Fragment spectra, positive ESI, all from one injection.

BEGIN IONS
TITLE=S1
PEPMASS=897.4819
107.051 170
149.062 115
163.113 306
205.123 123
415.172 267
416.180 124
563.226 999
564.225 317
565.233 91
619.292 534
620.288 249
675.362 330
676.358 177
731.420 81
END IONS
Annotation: Ion formula probably C53H69O12+. Retention 582 s.
Annotated peaks: 107.051 = C7H7O+; 163.113 = C11H15O+; 205.123 = C13H17O2+; 415.172 = C30H23O2+; 563.226 = C32H35O9+; 619.292 = C36H43O9+; 731.420 = C44H59O9+ loss of C9H10O3
Candidates for C53H68O12 [M+H]+, with the chance of each: CC(C)(C)c1cc(CCC(=O)OCC(COC(=O)CCc2ccc(O)cc2)(COC(=O)CCc2ccc(O)cc2)COC(=O)CCc2cc(C(C)(C)C)c(O)c(C(C)(C)C)c2)ccc1O (in silico), p=0.14; other, p=0.86

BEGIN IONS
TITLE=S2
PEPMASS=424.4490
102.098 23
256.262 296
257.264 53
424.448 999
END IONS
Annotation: Tentative formulas, best first: C28H58NO+ (score 0.56, explains 41%). Top candidate: [M+H]+ of C28H57NO. Retention 595 s.

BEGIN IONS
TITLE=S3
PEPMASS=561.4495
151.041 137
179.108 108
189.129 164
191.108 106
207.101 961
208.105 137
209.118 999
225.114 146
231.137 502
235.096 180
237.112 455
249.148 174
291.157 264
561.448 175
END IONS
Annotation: Likely formula C35H60O5 ([M+H]+, ion C35H61O5+). Retention 598 s.
Annotated peaks: 179.108 = C11H15O2+; 189.129 = C13H17O+; 191.108 = C12H15O2+; 207.101 = C12H15O3+; 209.118 = C12H17O3+; 225.114 = C12H17O4+; 231.137 = C15H19O2+; 235.096 = C13H15O4+; 237.112 = C13H17O4+; 249.148 = C15H21O3+; 291.157 = C17H23O4+; 561.448 = C35H61O5+ precursor

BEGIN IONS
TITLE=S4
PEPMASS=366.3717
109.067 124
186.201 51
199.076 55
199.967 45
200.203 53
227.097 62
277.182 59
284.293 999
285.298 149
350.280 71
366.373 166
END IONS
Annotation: Ion formula C24H48NO+; adduct and structure open. This scan alone may not settle the call. Retention 530 s.

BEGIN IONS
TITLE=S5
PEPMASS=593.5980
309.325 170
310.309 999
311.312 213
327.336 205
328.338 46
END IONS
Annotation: [M+H]+ of C38H76N2O2; probably CCCCCCCCCCCCCCCCCC(=O)NCCNC(=O)CCCCCCCCCCCCCCCCC or a near isomer. Retention 577 s.
Annotated peaks: 309.325 = C20H41N2+; 310.309 = C20H40NO+; 327.336 = C20H43N2O+
Candidates for C38H76N2O2 [M+H]+, with the chance of each: CCCCCCCCCCCCCCCCCC(=O)NCCNC(=O)CCCCCCCCCCCCCCCCC, p=0.75; other, p=0.25

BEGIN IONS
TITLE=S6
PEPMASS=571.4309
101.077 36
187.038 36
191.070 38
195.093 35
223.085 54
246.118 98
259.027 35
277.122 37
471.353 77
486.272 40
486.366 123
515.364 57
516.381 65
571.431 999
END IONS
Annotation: Ion formula probably C34H60NaO5+. This scan alone may not settle the call. Retention 579 s.

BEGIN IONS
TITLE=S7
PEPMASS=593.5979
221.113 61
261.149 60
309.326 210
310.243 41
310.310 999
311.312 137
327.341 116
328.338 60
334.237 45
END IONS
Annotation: Ion formula probably C38H77N2O2+. The call may need more than this one scan. Retention 589 s.
Annotated peaks: 309.326 = C20H41N2+; 310.310 = C20H40NO+
Candidates for C38H76N2O2 [M+H]+, with the chance of each: CCCCCCCCCCCCCCCCCC(=O)NCCNC(=O)CCCCCCCCCCCCCCCCC, p=0.39; other, p=0.61

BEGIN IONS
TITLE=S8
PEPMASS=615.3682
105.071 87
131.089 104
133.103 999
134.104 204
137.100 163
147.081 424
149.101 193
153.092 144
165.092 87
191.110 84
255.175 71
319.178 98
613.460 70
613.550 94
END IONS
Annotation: Low-mass fragments fit 133.103 C10H13+, 105.071 C8H9+. Retention 530 s.

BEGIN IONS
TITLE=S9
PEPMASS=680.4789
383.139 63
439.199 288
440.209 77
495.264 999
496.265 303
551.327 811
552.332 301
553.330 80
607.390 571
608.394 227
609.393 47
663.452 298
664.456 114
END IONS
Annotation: [M+NH4]+ of C42H63O4P, probably Tris(2,4-di-tert-butylphenyl)phosphate, CC(C)(C)c1ccc(OP(=O)(Oc2ccc(C(C)(C)C)cc2C(C)(C)C)Oc2ccc(C(C)(C)C)cc2C(C)(C)C)c(C(C)(C)C)c1. Retention 616 s.
Annotated peaks: 383.139 = C22H24O4P+; 495.264 = C30H40O4P+ loss of C12H27N; 551.327 = C34H48O4P+ loss of C8H19N; 607.390 = C38H56O4P+ loss of C4H11N; 663.452 = C42H64O4P+ loss of NH3
Candidates for C42H63O4P [M+NH4]+, with the chance of each: Tris(2,4-di-tert-butylphenyl)phosphate, CC(C)(C)c1ccc(OP(=O)(Oc2ccc(C(C)(C)C)cc2C(C)(C)C)Oc2ccc(C(C)(C)C)cc2C(C)(C)C)c(C(C)(C)C)c1, p=0.80; other, p=0.20

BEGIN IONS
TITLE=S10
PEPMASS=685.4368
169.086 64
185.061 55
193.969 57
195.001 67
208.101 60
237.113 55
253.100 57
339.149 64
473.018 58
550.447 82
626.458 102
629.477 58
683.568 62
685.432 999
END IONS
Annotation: Ion formula C42H63NaO4P+; adduct and structure open. Another ion of the same compound would help confirm this. Retention 608 s.

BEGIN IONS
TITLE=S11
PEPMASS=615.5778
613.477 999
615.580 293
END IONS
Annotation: Ion formula C38H76N2NaO2+; adduct and structure open. Another ion of the same compound would help confirm this. Some main peaks are unassigned, so the spectrum may be mixed. Retention 574 s.

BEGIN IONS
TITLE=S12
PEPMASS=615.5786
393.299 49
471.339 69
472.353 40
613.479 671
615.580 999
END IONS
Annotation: Ion formula C38H76N2NaO2+; adduct and structure open. Another ion of the same compound would help confirm this. Retention 578 s.

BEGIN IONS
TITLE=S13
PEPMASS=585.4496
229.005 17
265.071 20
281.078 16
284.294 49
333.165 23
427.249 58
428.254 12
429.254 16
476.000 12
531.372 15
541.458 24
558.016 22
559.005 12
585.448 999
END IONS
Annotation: Ion formula probably C35H62NaO5+. Another ion of the same compound would help confirm this. Retention 584 s.

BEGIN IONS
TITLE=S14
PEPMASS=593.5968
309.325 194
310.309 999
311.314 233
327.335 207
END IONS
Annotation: Ion formula probably C38H77N2O2+. The call may need more than this one scan. Retention 574 s.
Annotated peaks: 309.325 = C20H41N2+; 310.309 = C20H40NO+
Candidates for C38H76N2O2 [M+H]+, with the chance of each: CCCCCCCCCCCCCCCCCC(=O)NCCNC(=O)CCCCCCCCCCCCCCCCC, p=0.39; other, p=0.61

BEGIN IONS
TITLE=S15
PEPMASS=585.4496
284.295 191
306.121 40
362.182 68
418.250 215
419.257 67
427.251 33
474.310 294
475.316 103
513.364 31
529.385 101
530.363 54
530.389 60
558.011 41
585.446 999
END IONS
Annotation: Ion formula probably C35H62NaO5+. Another ion of the same compound would help confirm this. Retention 583 s.

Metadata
Organism or sample type: Bacillus subtilis
Instrument: maXis
Genotype: morphotype ML
Strain: EA-CB0015
Dataset: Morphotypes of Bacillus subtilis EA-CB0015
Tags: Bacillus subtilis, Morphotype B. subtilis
